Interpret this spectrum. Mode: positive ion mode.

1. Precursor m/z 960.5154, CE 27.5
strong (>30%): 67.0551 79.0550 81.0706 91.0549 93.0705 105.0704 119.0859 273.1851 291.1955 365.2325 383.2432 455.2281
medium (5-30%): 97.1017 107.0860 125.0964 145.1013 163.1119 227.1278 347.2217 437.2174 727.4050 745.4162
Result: Best ion formula, uncertain: C47H78NO19+. (p = 0.59).
Fragment ions: 455.2281 C23H35O9+ | 437.2174 C23H33O8+ | 383.2432 C21H35O6+ | 365.2325 C21H33O5+ | 347.2217 C21H31O4+ | 291.1955 C18H27O3+ | 273.1851 C18H25O2+ | 227.1278 C12H19O4+ | 163.1119 C11H15O+ | 145.1013 C11H13+ | 125.0964 C8H13O+ | 119.0859 C9H11+ | 107.0860 C8H11+ | 105.0704 C8H9+ | 97.1017 C7H13+ | 93.0705 C7H9+ | 91.0549 C7H7+ | 81.0706 C6H9+ | 79.0550 C6H7+ | 67.0551 C5H7+

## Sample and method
Organism listed for the study: Begonia cucullata
Acquired on: Q Exactive
Study: Reference metabolome of Begonia cucullata, several tissues, redundant spectra removed
